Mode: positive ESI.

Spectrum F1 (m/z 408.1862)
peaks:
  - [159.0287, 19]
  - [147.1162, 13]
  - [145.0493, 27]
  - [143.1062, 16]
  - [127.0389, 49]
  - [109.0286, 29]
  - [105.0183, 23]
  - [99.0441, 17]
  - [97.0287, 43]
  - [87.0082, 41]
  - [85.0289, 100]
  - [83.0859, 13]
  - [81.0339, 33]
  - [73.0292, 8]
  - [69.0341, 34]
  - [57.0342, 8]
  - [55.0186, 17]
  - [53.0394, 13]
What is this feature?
C17H30NO10+; most likely C17H26O10 as [M+NH4]+. No structure assigned. (p = 0.81). CE 27.5.
Annotated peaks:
  m/z 53.0394 C4H5+
  m/z 55.0186 C3H3O+
  m/z 57.0342 C3H5O+
  m/z 69.0341 C4H5O+
  m/z 73.0292 C3H5O2+
  m/z 81.0339 C5H5O+
  m/z 83.0859 C6H11+
  m/z 85.0289 C4H5O2+
  m/z 87.0082 C3H3O3+
  m/z 97.0287 C5H5O2+
  m/z 99.0441 C5H7O2+
  m/z 105.0183 C3H5O4+
  m/z 109.0286 C6H5O2+
  m/z 127.0389 C6H7O3+
  m/z 143.1062 C8H15O2+
  m/z 145.0493 C6H9O4+
  m/z 147.1162 C11H15+
  m/z 159.0287 C6H7O5+

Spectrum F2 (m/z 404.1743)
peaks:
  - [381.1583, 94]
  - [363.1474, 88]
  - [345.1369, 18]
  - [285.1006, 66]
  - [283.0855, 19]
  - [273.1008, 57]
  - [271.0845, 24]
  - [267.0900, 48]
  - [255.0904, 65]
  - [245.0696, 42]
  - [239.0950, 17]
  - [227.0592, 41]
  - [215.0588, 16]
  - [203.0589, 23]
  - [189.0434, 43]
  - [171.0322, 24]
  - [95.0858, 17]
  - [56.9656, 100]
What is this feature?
Fragments with one fitting formula: 95.0858 C7H11+. CE 27.5.

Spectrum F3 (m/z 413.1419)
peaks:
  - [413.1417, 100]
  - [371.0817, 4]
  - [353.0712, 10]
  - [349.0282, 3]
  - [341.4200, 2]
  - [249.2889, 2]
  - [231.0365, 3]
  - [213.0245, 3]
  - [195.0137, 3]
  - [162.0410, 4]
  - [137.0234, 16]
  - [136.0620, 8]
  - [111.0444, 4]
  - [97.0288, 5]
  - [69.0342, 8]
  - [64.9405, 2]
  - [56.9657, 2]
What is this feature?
Fragments with one fitting formula: 162.0410 C6H4N5O+, 136.0620 C5H6N5+, 111.0444 C6H7O2+, 97.0288 C5H5O2+. CE 27.5.

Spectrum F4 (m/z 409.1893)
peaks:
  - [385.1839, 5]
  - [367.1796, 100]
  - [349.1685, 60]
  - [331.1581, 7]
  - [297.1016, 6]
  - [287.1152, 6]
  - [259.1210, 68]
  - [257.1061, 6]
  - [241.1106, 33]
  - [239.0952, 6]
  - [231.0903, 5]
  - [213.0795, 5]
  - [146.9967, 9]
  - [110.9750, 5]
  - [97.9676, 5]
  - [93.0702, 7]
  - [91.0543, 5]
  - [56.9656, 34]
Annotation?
Reads as metal adduct ion. (p = 0.61). CE 27.5.

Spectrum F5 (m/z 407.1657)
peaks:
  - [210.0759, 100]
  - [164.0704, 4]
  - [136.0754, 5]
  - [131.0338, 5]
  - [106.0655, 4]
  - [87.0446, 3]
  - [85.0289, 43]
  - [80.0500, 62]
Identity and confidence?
Tentative composition C16H27N2O10+. (p = 0.61). CE 27.5.
Annotated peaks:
  m/z 80.0500 C5H6N+
  m/z 85.0289 C4H5O2+
  m/z 106.0655 C7H8N+
  m/z 131.0338 C5H7O4+
  m/z 136.0754 C8H10NO+
  m/z 164.0704 C9H10NO2+
  m/z 210.0759 C10H12NO4+ (C6H15NO6 lost)

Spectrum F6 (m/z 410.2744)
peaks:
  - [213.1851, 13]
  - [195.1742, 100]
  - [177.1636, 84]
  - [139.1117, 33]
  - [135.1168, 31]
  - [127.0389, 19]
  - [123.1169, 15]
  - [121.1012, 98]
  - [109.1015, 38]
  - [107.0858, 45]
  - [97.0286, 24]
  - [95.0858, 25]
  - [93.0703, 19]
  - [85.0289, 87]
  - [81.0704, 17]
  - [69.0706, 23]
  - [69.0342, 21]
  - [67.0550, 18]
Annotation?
[M+NH4]+ of C19H36O8; probably CC(O)CCC1C(COC2OC(CO)C(O)C(O)C2O)CC(O)CC1(C)C or a near isomer. (p = 0.78). CE 27.5.
Possible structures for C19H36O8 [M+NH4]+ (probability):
  0.14 CC(O)CCC1C(COC2OC(CO)C(O)C(O)C2O)CC(O)CC1(C)C
  0.03 iso-dihydrodendranthemoside A, CC(O)CCC1(O)C(C)CC(OC2OC(CO)C(O)C(O)C2O)CC1(C)C
  0.83 other
Annotated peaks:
  m/z 67.0550 C5H7+
  m/z 69.0342 C4H5O+
  m/z 69.0706 C5H9+
  m/z 81.0704 C6H9+
  m/z 85.0289 C4H5O2+
  m/z 93.0703 C7H9+
  m/z 95.0858 C7H11+
  m/z 97.0286 C5H5O2+
  m/z 107.0858 C8H11+
  m/z 109.1015 C8H13+
  m/z 121.1012 C9H13+
  m/z 123.1169 C9H15+
  m/z 127.0389 C6H7O3+
  m/z 135.1168 C10H15+
  m/z 139.1117 C9H15O+
  m/z 177.1636 C13H21+
  m/z 195.1742 C13H23O+
  m/z 213.1851 C13H25O2+ (C6H15NO6 lost)

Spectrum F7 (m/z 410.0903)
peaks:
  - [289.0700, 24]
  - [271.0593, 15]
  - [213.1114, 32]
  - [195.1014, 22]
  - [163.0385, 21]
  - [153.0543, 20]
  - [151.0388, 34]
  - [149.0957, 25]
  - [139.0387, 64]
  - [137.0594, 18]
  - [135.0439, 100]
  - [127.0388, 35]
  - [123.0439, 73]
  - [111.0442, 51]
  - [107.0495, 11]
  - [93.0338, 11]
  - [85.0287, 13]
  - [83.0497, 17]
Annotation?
Tentative composition C18H20NO8S+. (p = 0.75). CE 27.5.
Annotated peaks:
  m/z 83.0497 C5H7O+
  m/z 85.0287 C4H5O2+
  m/z 93.0338 C6H5O+
  m/z 107.0495 C7H7O+
  m/z 111.0442 C6H7O2+
  m/z 123.0439 C7H7O2+
  m/z 127.0388 C6H7O3+
  m/z 135.0439 C8H7O2+
  m/z 137.0594 C8H9O2+
  m/z 139.0387 C7H7O3+
  m/z 149.0957 C10H13O+
  m/z 151.0388 C8H7O3+
  m/z 153.0543 C8H9O3+
  m/z 163.0385 C9H7O3+
  m/z 195.1014 C11H15O3+
  m/z 289.0700 C15H13O6+ (C3H7NO2S lost)

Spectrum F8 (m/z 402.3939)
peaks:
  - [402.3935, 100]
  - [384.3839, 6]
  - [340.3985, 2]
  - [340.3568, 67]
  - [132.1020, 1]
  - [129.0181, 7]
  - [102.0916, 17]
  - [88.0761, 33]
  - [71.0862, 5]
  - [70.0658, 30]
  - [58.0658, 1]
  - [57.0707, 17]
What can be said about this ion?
[M+H]+ of C24H51NO3; a weak lead is 2-[2-(2-hydroxyethoxy)ethyl-octadecylamino]ethanol, CCCCCCCCCCCCCCCCCCN(CCO)CCOCCO or something close to it. Likely class: Organonitrogen compounds. (p = 0.64). CE 27.5.
Possible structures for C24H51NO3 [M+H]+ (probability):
  0.64 2-[2-(2-hydroxyethoxy)ethyl-octadecylamino]ethanol, CCCCCCCCCCCCCCCCCCN(CCO)CCOCCO
  0.36 other
Annotated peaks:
  m/z 57.0707 C4H9+
  m/z 70.0658 C4H8N+
  m/z 71.0862 C5H11+
  m/z 88.0761 C4H10NO+
  m/z 102.0916 C5H12NO+
  m/z 340.3568 C22H46NO+ (C2H6O2 lost)
  m/z 384.3839 C24H50NO2+ (H2O lost)
  m/z 402.3935 C24H52NO3+ precursor

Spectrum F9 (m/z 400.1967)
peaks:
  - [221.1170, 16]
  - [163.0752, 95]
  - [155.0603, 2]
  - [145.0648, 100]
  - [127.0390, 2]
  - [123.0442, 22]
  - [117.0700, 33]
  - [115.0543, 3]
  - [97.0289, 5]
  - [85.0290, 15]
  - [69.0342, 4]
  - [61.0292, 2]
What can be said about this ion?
Tentative composition C19H30NO8+. (p = 0.79). CE 27.5.
Annotated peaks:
  m/z 85.0290 C4H5O2+
  m/z 97.0289 C5H5O2+
  m/z 117.0700 C9H9+
  m/z 123.0442 C7H7O2+
  m/z 145.0648 C10H9O+
  m/z 163.0752 C10H11O2+
  m/z 221.1170 C13H17O3+ (C6H13NO5 lost)

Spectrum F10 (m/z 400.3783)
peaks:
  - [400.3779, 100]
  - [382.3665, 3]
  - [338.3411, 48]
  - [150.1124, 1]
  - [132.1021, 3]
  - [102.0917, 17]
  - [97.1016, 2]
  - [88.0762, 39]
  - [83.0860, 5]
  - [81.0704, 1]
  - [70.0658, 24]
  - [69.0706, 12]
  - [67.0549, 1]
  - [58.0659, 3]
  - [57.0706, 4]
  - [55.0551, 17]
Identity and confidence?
C24H50NO3+; most likely C24H49NO3 as [M+H]+. No structure assigned. Likely class: Organonitrogen compounds. (p = 0.73). CE 27.5.
Possible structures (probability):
  0.34 CCCCCCCCC=CCCCCCCCCN(CCO)CCOCCO as [M+H]+
  0.04 tris(2-hydroxyethyl)-[(Z)-octadec-9-enyl]azanium, CCCCCCCCC=CCCCCCCCC[N+](CCO)(CCO)CCO as [M]+
  0.62 other
Annotated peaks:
  m/z 55.0551 C4H7+
  m/z 57.0706 C4H9+
  m/z 58.0659 C3H8N+
  m/z 69.0706 C5H9+
  m/z 70.0658 C4H8N+
  m/z 83.0860 C6H11+
  m/z 88.0762 C4H10NO+
  m/z 97.1016 C7H13+
  m/z 102.0917 C5H12NO+
  m/z 132.1021 C6H14NO2+
  m/z 338.3411 C22H44NO+ (C2H6O2 lost)
  m/z 400.3779 C24H50NO3+ precursor

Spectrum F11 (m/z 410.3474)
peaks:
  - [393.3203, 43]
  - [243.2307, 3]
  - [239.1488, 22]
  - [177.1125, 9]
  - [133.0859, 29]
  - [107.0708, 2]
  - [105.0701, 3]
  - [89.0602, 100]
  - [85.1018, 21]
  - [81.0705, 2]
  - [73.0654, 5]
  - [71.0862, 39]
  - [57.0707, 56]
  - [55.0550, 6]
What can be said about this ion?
[M+NH4]+ of C21H44O6; a weak lead is 2-[2-[2-[2-(2-undecoxyethoxy)ethoxy]ethoxy]ethoxy]ethanol, CCCCCCCCCCCOCCOCCOCCOCCOCCO or something close to it. Likely class: Organooxygen compounds. (p = 0.57). CE 27.5.
Possible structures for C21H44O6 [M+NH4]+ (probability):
  0.57 2-[2-[2-[2-(2-undecoxyethoxy)ethoxy]ethoxy]ethoxy]ethanol, CCCCCCCCCCCOCCOCCOCCOCCOCCO
  0.06 CC(C)CCCCCCCCOCCOCCOCCOCCOCCO
  0.05 CCCCCCCC(C)CCOCCOCCOCCOCCOCCO
  0.05 CCC(C)CCCCCCCOCCOCCOCCOCCOCCO
  0.27 other
Annotated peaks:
  m/z 55.0550 C4H7+
  m/z 57.0707 C4H9+
  m/z 71.0862 C5H11+
  m/z 73.0654 C4H9O+
  m/z 85.1018 C6H13+
  m/z 239.1488 C10H23O6+ (C11H25N lost)
  m/z 393.3203 C21H45O6+ (NH3 lost)

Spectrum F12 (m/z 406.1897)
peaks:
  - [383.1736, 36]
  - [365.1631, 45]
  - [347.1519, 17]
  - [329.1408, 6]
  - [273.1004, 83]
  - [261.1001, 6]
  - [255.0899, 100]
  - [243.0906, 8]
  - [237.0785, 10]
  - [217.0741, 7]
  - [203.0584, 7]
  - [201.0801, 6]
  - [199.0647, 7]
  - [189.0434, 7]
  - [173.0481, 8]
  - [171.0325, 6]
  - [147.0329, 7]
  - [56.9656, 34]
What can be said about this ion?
Reads as metal adduct ion. (p = 0.67). CE 27.5.

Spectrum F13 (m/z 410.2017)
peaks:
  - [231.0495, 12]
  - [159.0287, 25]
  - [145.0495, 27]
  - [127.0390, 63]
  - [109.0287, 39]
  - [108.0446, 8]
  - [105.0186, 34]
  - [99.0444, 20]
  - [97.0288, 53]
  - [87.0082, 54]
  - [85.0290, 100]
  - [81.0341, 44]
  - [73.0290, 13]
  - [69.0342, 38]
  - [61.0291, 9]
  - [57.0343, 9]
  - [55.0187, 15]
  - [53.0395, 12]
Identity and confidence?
C17H32NO10+; most likely C17H28O10 as [M+NH4]+. No structure assigned. (p = 0.89). CE 27.5.
Possible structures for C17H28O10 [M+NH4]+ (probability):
  0.19 CCCCCCCC(=O)OC1OC(COC(=O)CC(=O)O)C(O)C(O)C1O (in silico)
  0.81 other
Annotated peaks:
  m/z 53.0395 C4H5+
  m/z 55.0187 C3H3O+
  m/z 57.0343 C3H5O+
  m/z 61.0291 C2H5O2+
  m/z 69.0342 C4H5O+
  m/z 73.0290 C3H5O2+
  m/z 81.0341 C5H5O+
  m/z 85.0290 C4H5O2+
  m/z 87.0082 C3H3O3+
  m/z 97.0288 C5H5O2+
  m/z 99.0444 C5H7O2+
  m/z 105.0186 C3H5O4+
  m/z 109.0287 C6H5O2+
  m/z 127.0390 C6H7O3+
  m/z 145.0495 C6H9O4+
  m/z 159.0287 C6H7O5+

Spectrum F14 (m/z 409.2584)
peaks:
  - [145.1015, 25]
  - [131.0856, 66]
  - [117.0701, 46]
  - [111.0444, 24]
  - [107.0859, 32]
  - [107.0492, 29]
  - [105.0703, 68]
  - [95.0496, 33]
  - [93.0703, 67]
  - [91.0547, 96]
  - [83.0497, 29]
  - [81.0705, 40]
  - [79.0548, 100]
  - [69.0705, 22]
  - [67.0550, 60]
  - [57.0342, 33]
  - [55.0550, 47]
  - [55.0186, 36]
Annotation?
Formula candidates: C23H37O6+ (score 0.62, explains 75%). If C23H37O6+: main product ions: 145.1015 C11H13+, 131.0856 C10H11+, 117.0701 C9H9+, 111.0444 C6H7O2+, 107.0859 C8H11+, 107.0492 C7H7O+, 105.0703 C8H9+, 95.0496 C6H7O+, 93.0703 C7H9+, 91.0547 C7H7+, 83.0497 C5H7O+, 81.0705 C6H9+, 79.0548 C6H7+, 69.0705 C5H9+, 67.0550 C5H7+, 57.0342 C3H5O+, 55.0550 C4H7+, 55.0186 C3H3O+. CE 27.5.

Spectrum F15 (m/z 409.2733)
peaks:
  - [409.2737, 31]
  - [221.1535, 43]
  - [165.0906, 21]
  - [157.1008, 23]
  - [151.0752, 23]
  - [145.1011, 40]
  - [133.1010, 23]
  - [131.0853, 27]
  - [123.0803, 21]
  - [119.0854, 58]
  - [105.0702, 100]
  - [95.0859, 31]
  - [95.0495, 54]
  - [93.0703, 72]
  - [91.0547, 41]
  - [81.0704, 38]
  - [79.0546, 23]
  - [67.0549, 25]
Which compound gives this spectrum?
C27H37O3+; most likely C27H36O3 as [M+H]+. No structure assigned. (p = 0.79). CE 27.5.
Possible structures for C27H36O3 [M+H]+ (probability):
  0.23 Apo-10'-violaxanthal, CC(C=CC=O)=CC=CC=C(C)C=CC=C(C)C=CC12OC1(C)CC(O)CC2(C)C
  0.05 CC(C=CC=O)=CC=CC=C(C)C=CC=C(C)C1C=C2C(C)(C)CC(O)CC2(C)O1 (in silico)
  0.03 CC(=O)CCCC(C)(C)C(=O)C=CC(C)=CC=CC(C)=CC=CC=C(C)C=CC=O
  0.69 other
Annotated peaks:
  m/z 67.0549 C5H7+
  m/z 79.0546 C6H7+
  m/z 81.0704 C6H9+
  m/z 91.0547 C7H7+
  m/z 93.0703 C7H9+
  m/z 95.0495 C6H7O+
  m/z 95.0859 C7H11+
  m/z 105.0702 C8H9+
  m/z 119.0854 C9H11+
  m/z 123.0803 C8H11O+
  m/z 131.0853 C10H11+
  m/z 133.1010 C10H13+
  m/z 145.1011 C11H13+
  m/z 151.0752 C9H11O2+
  m/z 157.1008 C12H13+
  m/z 165.0906 C10H13O2+
  m/z 221.1535 C14H21O2+ (C13H16O lost)
  m/z 409.2737 C27H37O3+ precursor

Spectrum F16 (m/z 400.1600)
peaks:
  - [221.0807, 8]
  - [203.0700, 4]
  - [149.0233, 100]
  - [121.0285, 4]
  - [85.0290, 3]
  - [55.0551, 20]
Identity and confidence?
C18H26NO9+; most likely C18H22O9 as [M+NH4]+. No structure assigned. (p = 0.84). CE 27.5.
Possible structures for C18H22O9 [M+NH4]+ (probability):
  0.19 C=C(C)COC(=O)c1ccccc1C(=O)OC1OC(CO)C(O)C(O)C1O (in silico)
  0.81 other
Annotated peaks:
  m/z 55.0551 C4H7+
  m/z 121.0285 C7H5O2+
  m/z 149.0233 C8H5O3+
  m/z 221.0807 C12H13O4+ (C6H13NO5 lost)

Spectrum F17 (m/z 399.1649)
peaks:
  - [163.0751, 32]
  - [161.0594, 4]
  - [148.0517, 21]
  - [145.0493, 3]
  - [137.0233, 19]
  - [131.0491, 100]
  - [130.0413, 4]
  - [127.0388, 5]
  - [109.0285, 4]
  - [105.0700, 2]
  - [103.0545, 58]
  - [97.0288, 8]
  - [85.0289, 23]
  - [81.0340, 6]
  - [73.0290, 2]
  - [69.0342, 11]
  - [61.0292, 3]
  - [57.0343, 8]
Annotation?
[M+H-H2O]+ of C19H28O10; a weak lead is COc1cc(C=CCO)ccc1OC(CO)COC1OC(CO)C(O)C(O)C1O or something close to it. (p = 0.50). CE 27.5.
Possible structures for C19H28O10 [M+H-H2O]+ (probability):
  0.14 COc1cc(C=CCO)ccc1OC(CO)COC1OC(CO)C(O)C(O)C1O
  0.04 COc1cc(C=CCOC(CO)COC2OC(CO)C(O)C(O)C2O)ccc1O
  0.82 other
Annotated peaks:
  m/z 57.0343 C3H5O+
  m/z 69.0342 C4H5O+
  m/z 81.0340 C5H5O+
  m/z 85.0289 C4H5O2+
  m/z 97.0288 C5H5O2+
  m/z 103.0545 C8H7+
  m/z 127.0388 C6H7O3+
  m/z 131.0491 C9H7O+
  m/z 137.0233 C7H5O3+
  m/z 148.0517 C9H8O2+•
  m/z 161.0594 C10H9O2+
  m/z 163.0751 C10H11O2+

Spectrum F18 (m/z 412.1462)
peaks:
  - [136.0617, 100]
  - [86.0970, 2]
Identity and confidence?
Tentative composition C16H22N5O8+. (p = 0.81). CE 27.5.
Annotated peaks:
  m/z 136.0617 C5H6N5+

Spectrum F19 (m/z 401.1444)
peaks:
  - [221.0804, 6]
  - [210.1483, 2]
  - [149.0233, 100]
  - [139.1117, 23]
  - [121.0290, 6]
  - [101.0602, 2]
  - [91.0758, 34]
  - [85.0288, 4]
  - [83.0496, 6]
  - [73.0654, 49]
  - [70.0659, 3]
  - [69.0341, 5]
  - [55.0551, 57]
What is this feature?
Tentative composition C18H25O10+. (p = 0.70). CE 27.5.
Annotated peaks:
  m/z 55.0551 C4H7+
  m/z 69.0341 C4H5O+
  m/z 73.0654 C4H9O+
  m/z 83.0496 C5H7O+
  m/z 85.0288 C4H5O2+
  m/z 91.0758 C4H11O2+
  m/z 121.0290 C7H5O2+
  m/z 139.1117 C9H15O+
  m/z 149.0233 C8H5O3+
  m/z 221.0804 C12H13O4+ (C6H12O6 lost)

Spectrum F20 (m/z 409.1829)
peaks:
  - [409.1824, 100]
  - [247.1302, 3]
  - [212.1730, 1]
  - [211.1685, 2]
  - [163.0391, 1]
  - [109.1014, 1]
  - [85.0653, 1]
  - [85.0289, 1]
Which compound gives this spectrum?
Tentative composition C19H30NaO8+. (p = 0.51). CE 27.5.
Annotated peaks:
  m/z 85.0289 C4H5O2+
  m/z 85.0653 C5H9O+
  m/z 109.1014 C8H13+
  m/z 163.0391 C9H7O3+
  m/z 211.1685 C13H23O2+ (C6H7NaO6 lost)
  m/z 247.1302 C13H20NaO3+ (C6H10O5 lost)
  m/z 409.1824 C19H30NaO8+ precursor

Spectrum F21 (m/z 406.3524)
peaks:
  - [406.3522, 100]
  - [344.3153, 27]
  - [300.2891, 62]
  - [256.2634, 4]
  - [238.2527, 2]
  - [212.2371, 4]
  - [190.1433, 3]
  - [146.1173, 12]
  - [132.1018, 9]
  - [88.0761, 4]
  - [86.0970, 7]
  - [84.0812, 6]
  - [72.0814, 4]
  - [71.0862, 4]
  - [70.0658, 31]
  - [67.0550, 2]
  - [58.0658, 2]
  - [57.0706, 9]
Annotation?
[M+H]+ of C22H47NO5; a weak lead is CCCCCCCCCCCCN(CCOCCO)CCOCCOCCO or something close to it. Likely class: Organonitrogen compounds. (p = 0.69). CE 27.5.
Possible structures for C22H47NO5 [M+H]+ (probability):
  0.69 CCCCCCCCCCCCN(CCOCCO)CCOCCOCCO
  0.03 CCCCCCCCCCCCN(CCO)CCOCCOCCOCCO
  0.28 other
Annotated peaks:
  m/z 57.0706 C4H9+
  m/z 70.0658 C4H8N+
  m/z 71.0862 C5H11+
  m/z 72.0814 C4H10N+
  m/z 84.0812 C5H10N+
  m/z 86.0970 C5H12N+
  m/z 88.0761 C4H10NO+
  m/z 132.1018 C6H14NO2+
  m/z 146.1173 C7H16NO2+
  m/z 190.1433 C9H20NO3+
  m/z 212.2371 C14H30N+ (C8H18O5 lost)
  m/z 256.2634 C16H34NO+ (C6H14O4 lost)
  m/z 300.2891 C18H38NO2+ (C4H10O3 lost)
  m/z 344.3153 C20H42NO3+ (C2H6O2 lost)
  m/z 406.3522 C22H48NO5+ precursor

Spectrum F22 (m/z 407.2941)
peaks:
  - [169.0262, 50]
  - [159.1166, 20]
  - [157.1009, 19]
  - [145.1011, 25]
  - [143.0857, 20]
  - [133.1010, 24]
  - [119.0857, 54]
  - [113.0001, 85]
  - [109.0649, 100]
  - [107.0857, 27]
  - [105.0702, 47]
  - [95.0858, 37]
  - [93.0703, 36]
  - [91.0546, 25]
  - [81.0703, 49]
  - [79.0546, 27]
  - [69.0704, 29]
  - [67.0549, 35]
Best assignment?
Fragments with one fitting formula: 159.1166 C12H15+, 157.1009 C12H13+, 145.1011 C11H13+, 143.0857 C11H11+, 133.1010 C10H13+, 119.0857 C9H11+, 109.0649 C7H9O+, 107.0857 C8H11+, 105.0702 C8H9+, 95.0858 C7H11+, 93.0703 C7H9+, 91.0546 C7H7+, 81.0703 C6H9+, 79.0546 C6H7+, 69.0704 C5H9+. CE 27.5.

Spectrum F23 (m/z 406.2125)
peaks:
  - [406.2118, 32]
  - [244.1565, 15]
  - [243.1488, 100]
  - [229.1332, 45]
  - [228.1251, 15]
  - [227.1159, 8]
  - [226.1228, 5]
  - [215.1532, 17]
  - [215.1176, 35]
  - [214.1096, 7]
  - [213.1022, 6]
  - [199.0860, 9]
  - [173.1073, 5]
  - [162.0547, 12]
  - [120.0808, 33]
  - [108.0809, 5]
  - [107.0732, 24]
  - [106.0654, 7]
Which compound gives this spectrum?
C24H28N3O3+; most likely C24H27N3O3 as [M+H]+. No structure assigned. (p = 0.85). CE 27.5.
Annotated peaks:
  m/z 106.0654 C7H8N+
  m/z 107.0732 C7H9N+•
  m/z 108.0809 C7H10N+
  m/z 120.0808 C8H10N+
  m/z 162.0547 C9H8NO2+
  m/z 173.1073 C11H13N2+
  m/z 199.0860 C12H11N2O+
  m/z 213.1022 C13H13N2O+ (C11H15NO2 lost)
  m/z 215.1176 C13H15N2O+ (C11H13NO2 lost)
  m/z 226.1228 C15H16NO+ (C9H12N2O2 lost)
  m/z 228.1251 C14H16N2O+•
  m/z 229.1332 C14H17N2O+ (C10H11NO2 lost)
  m/z 243.1488 C15H19N2O+ (C9H9NO2 lost)
  m/z 244.1565 C15H20N2O+•
  m/z 406.2118 C24H28N3O3+ precursor

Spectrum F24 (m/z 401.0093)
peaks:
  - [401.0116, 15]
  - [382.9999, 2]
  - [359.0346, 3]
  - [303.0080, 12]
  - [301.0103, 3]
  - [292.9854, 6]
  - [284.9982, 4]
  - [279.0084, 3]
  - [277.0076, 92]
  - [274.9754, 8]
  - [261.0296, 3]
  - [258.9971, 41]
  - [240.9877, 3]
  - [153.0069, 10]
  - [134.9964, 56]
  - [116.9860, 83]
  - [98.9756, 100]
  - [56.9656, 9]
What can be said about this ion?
Likely calcium adduct ion: CaC13H15NO9S+. (p = 0.72). CE 27.5.

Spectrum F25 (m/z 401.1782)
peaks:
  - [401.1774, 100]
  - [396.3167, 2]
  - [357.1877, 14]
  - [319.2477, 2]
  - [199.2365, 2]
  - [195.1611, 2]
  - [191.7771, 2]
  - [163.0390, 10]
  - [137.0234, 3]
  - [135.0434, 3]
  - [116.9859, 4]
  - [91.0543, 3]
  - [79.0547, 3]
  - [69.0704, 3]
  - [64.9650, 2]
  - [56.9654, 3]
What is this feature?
Formula candidates: C23H29O4S+ (score 0.24, explains 48%); C17H30NaO9+ (score 0.15, explains 48%). Precursor loses CO2 to 357.1877. Fragments with one fitting formula: 91.0543 C7H7+, 79.0547 C6H7+, 69.0704 C5H9+. CE 27.5.

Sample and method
Source given for the study: Alsophila spinulosa
Instrument: Q Exactive
Dataset: Reference metabolome of Alsophila spinulosa, several tissues, redundant spectra removed
